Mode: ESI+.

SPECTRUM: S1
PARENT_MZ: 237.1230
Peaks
{231.0881, 66}
{185.0672, 76}
{179.9248, 68}
{177.1017, 67} "C10H13N2O+ (loss of C2H4O2)"
{170.9944, 70}
{170.9139, 67}
{169.0092, 70}
{168.9808, 79}
{167.0910, 130}
{167.0022, 68}
{166.9508, 73}
{166.0879, 246}
{165.0582, 72}
{162.9200, 71}
{159.0905, 127} "C10H11N2+ (loss of C2H6O3)"
{149.0586, 72} "C9H9O2+ (loss of C3H8N2O)"
{147.1117, 77}
{145.1094, 76}
{142.0629, 90}
{141.0650, 65} "C6H9N2O2+ (loss of C6H8O)"
{133.1018, 82} "C10H13+"
{132.0581, 67}
{131.0518, 68}
{130.0647, 73} "C9H8N+"
{130.0488, 67} "C5H8NO3+"
{121.0821, 91}
{120.0799, 999} "C8H10N+"
{113.9660, 65}
{110.0720, 148}
{107.0503, 80}
{104.0590, 70}
{103.0549, 154} "C8H7+"
{96.0805, 72} "C6H10N+"
{96.0415, 89}
{93.0718, 86}
{91.0530, 88}
Interpretation: Likely formula C12H16N2O3 ([M+H]+, ion C12H17N2O3+). Class: Carboxylic acids and derivatives. Estimated probability 0.79. It comes off at 1.1 min.
Candidates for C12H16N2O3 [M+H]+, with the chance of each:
beta-Ala-Phe, NCCC(=O)NC(Cc1ccccc1)C(=O)O: 23%
Ala-phe, CC(N)C(=O)NC(Cc1ccccc1)C(=O)O: 17%
something else: 60%

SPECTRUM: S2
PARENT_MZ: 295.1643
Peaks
{284.1275, 74}
{280.2342, 72}
{259.0930, 71}
{237.0771, 88}
{231.1103, 101}
{224.1131, 76}
{223.0135, 72}
{215.9812, 69}
{211.1545, 143}
{209.0990, 86}
{201.1621, 75}
{201.0860, 66} "C8H13N2O4+ (loss of C7H10)"
{193.1467, 83}
{189.0880, 72}
{186.0892, 113}
{175.0024, 78}
{169.0745, 70}
{166.0872, 136}
{165.0556, 104}
{164.0943, 99}
{159.1315, 83}
{159.0924, 162}
{157.1105, 104}
{144.0482, 66}
{142.0969, 77}
{137.1313, 66} "C10H17+"
{136.0621, 945} "C7H8N2O+•"
{129.0992, 118}
{127.0784, 69}
{120.0807, 999} "C8H10N+"
{119.0351, 91}
{112.0872, 68}
{110.0721, 104}
{110.0240, 71} "C5H4NO2+"
{103.0561, 72}
{102.0590, 74}
Interpretation: Ion formula probably C15H23N2O4+. Estimated probability 0.54. It comes off at 1.1 min.
Candidates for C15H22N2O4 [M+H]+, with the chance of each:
CC(C)C(NC(=O)C(O)C(N)Cc1ccccc1)C(=O)O: 16%
something else: 84%

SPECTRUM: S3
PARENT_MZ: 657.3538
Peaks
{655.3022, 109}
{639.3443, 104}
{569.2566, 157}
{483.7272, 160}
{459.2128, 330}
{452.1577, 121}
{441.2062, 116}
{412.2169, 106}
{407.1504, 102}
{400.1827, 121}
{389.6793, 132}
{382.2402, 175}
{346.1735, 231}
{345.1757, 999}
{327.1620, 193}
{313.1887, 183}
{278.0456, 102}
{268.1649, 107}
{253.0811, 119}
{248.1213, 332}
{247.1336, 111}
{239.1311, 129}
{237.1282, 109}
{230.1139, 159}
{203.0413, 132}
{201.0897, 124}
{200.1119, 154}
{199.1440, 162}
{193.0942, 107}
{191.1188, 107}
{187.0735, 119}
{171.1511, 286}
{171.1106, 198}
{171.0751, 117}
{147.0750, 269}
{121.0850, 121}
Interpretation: Precursor loses H2O to 639.3443. By mass alone: 121.0850 C5H13O3+. It comes off at 1.1 min.

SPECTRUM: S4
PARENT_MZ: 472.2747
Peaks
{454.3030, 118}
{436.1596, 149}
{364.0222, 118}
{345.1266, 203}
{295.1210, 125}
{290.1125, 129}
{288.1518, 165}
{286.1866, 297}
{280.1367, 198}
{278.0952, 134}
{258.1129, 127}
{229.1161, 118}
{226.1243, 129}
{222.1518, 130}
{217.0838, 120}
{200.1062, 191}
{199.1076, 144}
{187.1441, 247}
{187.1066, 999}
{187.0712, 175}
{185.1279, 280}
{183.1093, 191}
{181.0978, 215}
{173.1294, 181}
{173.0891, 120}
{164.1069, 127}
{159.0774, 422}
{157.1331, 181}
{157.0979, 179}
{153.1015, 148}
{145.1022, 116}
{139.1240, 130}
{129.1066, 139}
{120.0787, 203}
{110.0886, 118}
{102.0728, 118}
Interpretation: By mass alone: 164.1069 C10H14NO+, 157.1331 C8H17N2O+. It comes off at 1.3 min.

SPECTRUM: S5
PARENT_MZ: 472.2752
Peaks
{413.3072, 111}
{391.2621, 99}
{370.0774, 106}
{345.1285, 205} "C12H19N5O7+•"
{343.1571, 99}
{337.1548, 105}
{327.1127, 103}
{313.1555, 105} "C18H21N2O3+"
{286.1385, 109} "C12H20N3O5+"
{280.8334, 97}
{266.1233, 202}
{259.0962, 96}
{258.1404, 97} "C6H20N5O6+"
{231.1062, 97}
{209.0932, 105}
{201.0888, 99}
{188.1134, 132} "C6H14N5O2+"
{187.1442, 180} "C9H19N2O2+"
{187.1062, 999}
{187.0691, 318} "C5H9N5O3+•"
{186.0878, 195}
{185.1274, 207} "C9H17N2O2+"
{185.0883, 97}
{173.1307, 178}
{173.0892, 184}
{172.1155, 145}
{171.0698, 96}
{163.1459, 151}
{159.0762, 228} "C6H11N2O3+"
{157.1338, 166} "C8H17N2O+"
{147.0763, 180} "C5H11N2O3+"
{144.0800, 105} "C10H10N+"
{143.1164, 357}
{137.9659, 100} "CNO7+"
{130.0488, 141} "C5H8NO3+"
{129.1046, 141}
Interpretation: Likely formula C21H37N5O7 ([M+H]+, ion C21H38N5O7+). Class: Polypeptides. A better scan would help confirm this. Estimated probability 0.84. It comes off at 1.4 min.

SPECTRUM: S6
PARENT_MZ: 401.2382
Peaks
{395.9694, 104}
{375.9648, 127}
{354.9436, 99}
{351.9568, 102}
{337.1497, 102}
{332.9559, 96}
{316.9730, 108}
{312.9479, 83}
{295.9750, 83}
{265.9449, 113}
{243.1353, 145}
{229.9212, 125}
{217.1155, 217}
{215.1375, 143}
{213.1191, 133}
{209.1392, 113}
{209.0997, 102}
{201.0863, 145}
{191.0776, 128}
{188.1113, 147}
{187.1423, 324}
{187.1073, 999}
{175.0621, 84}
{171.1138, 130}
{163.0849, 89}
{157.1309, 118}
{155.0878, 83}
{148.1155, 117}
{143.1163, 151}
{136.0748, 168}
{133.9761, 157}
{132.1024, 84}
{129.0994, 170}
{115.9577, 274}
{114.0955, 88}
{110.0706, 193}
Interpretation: Ion formula probably C18H33N4O6+. It comes off at 1.5 min.

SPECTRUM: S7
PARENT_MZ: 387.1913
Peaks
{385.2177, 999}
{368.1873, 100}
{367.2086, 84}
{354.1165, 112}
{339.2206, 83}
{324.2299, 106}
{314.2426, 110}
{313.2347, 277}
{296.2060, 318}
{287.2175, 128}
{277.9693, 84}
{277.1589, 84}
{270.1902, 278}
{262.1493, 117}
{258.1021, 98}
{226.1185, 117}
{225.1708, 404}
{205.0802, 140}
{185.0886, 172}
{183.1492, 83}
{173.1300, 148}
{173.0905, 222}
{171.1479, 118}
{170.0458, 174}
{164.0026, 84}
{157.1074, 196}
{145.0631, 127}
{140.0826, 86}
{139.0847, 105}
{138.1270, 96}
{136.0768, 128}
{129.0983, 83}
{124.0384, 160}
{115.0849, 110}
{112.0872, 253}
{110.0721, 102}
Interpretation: By mass alone: 157.1074 C6H13N4O+, 138.1270 C9H16N+. It comes off at 1.5 min.

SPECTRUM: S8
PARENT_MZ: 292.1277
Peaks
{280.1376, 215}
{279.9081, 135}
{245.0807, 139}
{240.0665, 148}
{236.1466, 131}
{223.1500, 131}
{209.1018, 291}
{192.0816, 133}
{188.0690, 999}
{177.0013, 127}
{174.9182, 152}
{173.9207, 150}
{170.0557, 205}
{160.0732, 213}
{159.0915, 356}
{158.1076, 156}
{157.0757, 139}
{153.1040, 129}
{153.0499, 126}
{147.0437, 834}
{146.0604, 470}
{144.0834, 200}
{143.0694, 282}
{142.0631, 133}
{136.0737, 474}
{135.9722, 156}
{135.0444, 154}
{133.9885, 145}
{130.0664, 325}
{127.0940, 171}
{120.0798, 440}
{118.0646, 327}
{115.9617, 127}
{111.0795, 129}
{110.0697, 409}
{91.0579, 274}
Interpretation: Likely formula C14H17N3O4 ([M+H]+, ion C14H18N3O4+). It comes off at 1.8 min.

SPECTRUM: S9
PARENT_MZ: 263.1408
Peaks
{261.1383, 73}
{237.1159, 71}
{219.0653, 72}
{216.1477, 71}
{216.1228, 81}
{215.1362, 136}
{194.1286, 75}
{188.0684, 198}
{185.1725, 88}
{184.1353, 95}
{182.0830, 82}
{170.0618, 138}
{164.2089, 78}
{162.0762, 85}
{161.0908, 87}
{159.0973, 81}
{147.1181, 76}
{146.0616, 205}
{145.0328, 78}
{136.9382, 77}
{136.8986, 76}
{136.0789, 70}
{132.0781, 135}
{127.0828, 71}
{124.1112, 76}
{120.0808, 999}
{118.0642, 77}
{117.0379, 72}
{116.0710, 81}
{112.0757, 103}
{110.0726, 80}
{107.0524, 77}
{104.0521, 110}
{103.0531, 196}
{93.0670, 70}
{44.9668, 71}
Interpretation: By mass alone: 124.1112 C8H14N+, 120.0808 C8H10N+, 116.0710 C5H10NO2+, 112.0757 C6H10NO+. It comes off at 1.9 min.

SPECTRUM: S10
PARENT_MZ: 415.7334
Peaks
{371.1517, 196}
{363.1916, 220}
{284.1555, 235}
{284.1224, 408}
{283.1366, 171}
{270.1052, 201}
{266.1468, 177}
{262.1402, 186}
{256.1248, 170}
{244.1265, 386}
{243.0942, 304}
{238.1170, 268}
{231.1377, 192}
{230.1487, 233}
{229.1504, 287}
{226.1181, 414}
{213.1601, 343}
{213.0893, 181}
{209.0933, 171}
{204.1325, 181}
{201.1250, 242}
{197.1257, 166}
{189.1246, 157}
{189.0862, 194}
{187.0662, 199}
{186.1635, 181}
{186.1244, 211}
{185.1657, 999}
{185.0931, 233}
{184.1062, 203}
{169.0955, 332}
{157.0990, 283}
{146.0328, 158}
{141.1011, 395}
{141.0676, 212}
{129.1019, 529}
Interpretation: By mass alone: 129.1019 C6H13N2O+. It comes off at 1.9 min.

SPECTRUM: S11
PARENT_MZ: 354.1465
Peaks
{339.2063, 74}
{313.2058, 77}
{300.1588, 74}
{273.1126, 76}
{273.0272, 78}
{268.8784, 78}
{262.1480, 97}
{253.1065, 85}
{251.1173, 112} "C16H15N2O+"
{237.1405, 84} "C13H21N2S+"
{213.1250, 74}
{207.0793, 149}
{204.1217, 83}
{203.1182, 527} "C12H15N2O+"
{187.1041, 90}
{187.0327, 80} "C10H7N2S+"
{178.1005, 75} "C6H16N3OS+"
{177.0992, 75}
{174.0912, 77} "C11H12NO+"
{160.9976, 77}
{158.0939, 327}
{151.9845, 77}
{148.0769, 97}
{147.1133, 82} "C6H15N2O2+"
{136.0975, 87} "C5H14NO3+"
{136.0766, 145}
{135.0236, 83}
{130.1033, 89}
{130.0665, 81}
{129.1009, 213}
{121.0864, 201} "C5H13O3+"
{120.0799, 999} "C8H10N+"
{110.9957, 80}
{108.0563, 74}
{106.0502, 88} "C3H8NO3+"
{104.0541, 176}
Interpretation: Likely formula C16H23N3O4S ([M+H]+, ion C16H24N3O4S+). Estimated probability 0.79. It comes off at 2.0 min.
Candidates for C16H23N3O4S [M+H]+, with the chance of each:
Phe-Met-Gly, CSCCC(NC(=O)C(N)Cc1ccccc1)C(=O)NCC(=O)O: 34%
Met-Phe-Gly, CSCCC(N)C(=O)NC(Cc1ccccc1)C(=O)NCC(=O)O: 15%
Phe-Gly-Met, CSCCC(NC(=O)CNC(=O)C(N)Cc1ccccc1)C(=O)O: 13%
Gly-Phe-Met, CSCCC(NC(=O)C(Cc1ccccc1)NC(=O)CN)C(=O)O: 6%
something else: 32%

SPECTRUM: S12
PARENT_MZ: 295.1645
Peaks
{293.1472, 20}
{272.1760, 22}
{251.1464, 21}
{237.0735, 40}
{183.1494, 29}
{163.0378, 35}
{161.0193, 32}
{148.0473, 32}
{147.0440, 120} "C9H7O2+"
{146.9831, 20}
{142.1341, 21}
{138.0836, 21}
{137.0783, 97}
{136.0751, 999} "C8H10NO+"
{133.9747, 20}
{133.0277, 22}
{129.1022, 31}
{120.0810, 52} "C8H10N+"
{120.0515, 62}
{119.0486, 183} "C8H7O+"
{118.0642, 40}
{116.8874, 21}
{107.0471, 36}
{105.0565, 22}
{92.0562, 26}
{91.0556, 136}
{86.0775, 20}
{60.0780, 20}
Interpretation: Likely H-Tyr-Leu-OH, CC(C)CC(NC(=O)C(N)Cc1ccc(O)cc1)C(=O)O or a close isomer (C15H22N2O4, [M+H]+). Class: Carboxylic acids and derivatives. Estimated probability 0.90. It comes off at 2.1 min.
Candidates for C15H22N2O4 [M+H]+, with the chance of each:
H-Tyr-Leu-OH, CC(C)CC(NC(=O)C(N)Cc1ccc(O)cc1)C(=O)O: 38%
H-Tyr-Ile-OH, CCC(C)C(NC(=O)C(N)Cc1ccc(O)cc1)C(=O)O: 9%
something else: 53%

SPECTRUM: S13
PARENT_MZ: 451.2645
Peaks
{423.1927, 140}
{341.2332, 179} "C20H29N4O+"
{330.1317, 130}
{296.0985, 105} "C11H14N5O5+"
{290.1552, 146}
{275.1505, 122} "C14H19N4O2+"
{269.1049, 133}
{267.1107, 101} "C13H17NO5+•"
{247.1173, 165} "C12H15N4O2+"
{241.0715, 110} "C12H9N4O2+"
{235.1762, 113} "C9H23N4O3+"
{231.1126, 92} "C13H15N2O2+"
{219.1268, 98}
{219.0674, 98}
{217.0833, 104} "C9H9N6O+"
{214.1185, 96} "C9H16N3O3+"
{213.0836, 195}
{210.1074, 104}
{209.1313, 233} "C16H17+"
{209.1027, 999} "C9H13N4O2+"
{203.1017, 105} "C8H15N2O4+"
{193.0776, 98}
{192.0767, 308} "C9H10N3O2+"
{181.1067, 487} "C7H17O5+"
{173.0923, 91} "C7H13N2O3+"
{167.0786, 124}
{166.0596, 201}
{161.0529, 93}
{159.0939, 105}
{156.0780, 123}
{155.0804, 125} "C7H11N2O2+"
{150.0592, 141}
{136.0746, 253} "C8H10NO+"
{129.1037, 254}
{110.0710, 520} "C5H8N3+"
{104.0545, 125}
Interpretation: Ion formula probably C21H35N6O5+. Estimated probability 0.52. It comes off at 2.1 min.

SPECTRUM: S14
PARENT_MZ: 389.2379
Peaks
{290.1704, 263} "C12H24N3O5+ (loss of C5H9NO)"
{258.1485, 351} "C16H20NO2+"
{255.1384, 224}
{244.1302, 217}
{240.1328, 496} "C11H18N3O3+"
{230.0709, 286}
{226.1180, 328} "C10H16N3O3+"
{212.1393, 251} "C10H18N3O2+"
{212.0976, 228}
{203.1380, 538} "C9H19N2O3+"
{195.1149, 233}
{187.1077, 240} "C8H15N2O3+"
{185.1636, 369} "C10H21N2O+"
{185.1246, 249}
{183.1098, 215}
{173.0968, 261}
{170.0924, 247} "C7H12N3O2+"
{170.0539, 281}
{169.1325, 231} "C9H17N2O+"
{169.0963, 685} "C8H13N2O2+"
{167.0772, 268}
{164.1140, 258}
{159.1108, 464}
{159.0779, 620} "C9H9N3+•"
{157.1325, 743} "C8H17N2O+"
{145.0599, 279} "C5H9N2O3+"
{141.1026, 288} "C7H13N2O+"
{139.0904, 249}
{136.0771, 242}
{132.1002, 854}
{131.0810, 999} "C5H11N2O2+"
{130.0662, 254}
{129.1034, 335}
{120.0805, 224} "C8H10N+"
{116.0709, 212} "C5H10NO2+"
{110.0712, 238} "C5H8N3+"
Interpretation: Ion formula probably C17H33N4O6+. Estimated probability 0.52. It comes off at 2.1 min.

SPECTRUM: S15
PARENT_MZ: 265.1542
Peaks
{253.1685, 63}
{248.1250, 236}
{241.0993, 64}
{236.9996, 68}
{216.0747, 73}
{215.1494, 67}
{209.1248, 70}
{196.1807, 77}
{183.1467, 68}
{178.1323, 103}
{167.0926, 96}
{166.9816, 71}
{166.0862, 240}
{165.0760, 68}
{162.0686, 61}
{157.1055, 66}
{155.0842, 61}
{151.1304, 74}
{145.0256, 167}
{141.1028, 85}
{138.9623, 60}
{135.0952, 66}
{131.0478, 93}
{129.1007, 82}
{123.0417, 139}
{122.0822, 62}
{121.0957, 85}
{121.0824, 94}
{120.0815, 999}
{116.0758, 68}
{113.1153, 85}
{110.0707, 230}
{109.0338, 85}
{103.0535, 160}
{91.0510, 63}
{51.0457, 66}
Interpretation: Likely formula C14H20N2O3 ([M+H]+, ion C14H21N2O3+). It comes off at 2.1 min.

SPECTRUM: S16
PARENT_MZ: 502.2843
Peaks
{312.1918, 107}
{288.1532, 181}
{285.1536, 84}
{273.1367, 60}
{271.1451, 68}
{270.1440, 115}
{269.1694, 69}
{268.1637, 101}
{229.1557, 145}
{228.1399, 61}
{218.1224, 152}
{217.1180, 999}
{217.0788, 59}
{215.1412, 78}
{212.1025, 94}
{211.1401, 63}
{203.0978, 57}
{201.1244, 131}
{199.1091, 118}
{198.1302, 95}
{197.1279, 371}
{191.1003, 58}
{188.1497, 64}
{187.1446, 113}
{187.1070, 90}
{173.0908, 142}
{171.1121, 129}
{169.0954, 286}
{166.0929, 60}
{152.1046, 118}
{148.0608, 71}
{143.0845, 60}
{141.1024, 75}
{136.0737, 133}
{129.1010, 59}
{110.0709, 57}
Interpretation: By mass alone: 173.0908 C7H13N2O3+, 143.0845 C11H11+, 141.1024 C7H13N2O+, 110.0709 C5H8N3+. It comes off at 2.2 min.

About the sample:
Organism: Homo sapiens
MS platform: maXis
Preparation in this study: C18 reversed-phase LC-MS/MS, positive polarity, maXis instrument.
Sample: clinical group: inflammatory bowel disease; method: C18 LC-MS/MS, positive mode, maXis; material: stool
Dataset: IBD Biobank Stool Samples - C18-LC-MS/MS Positive Polarity
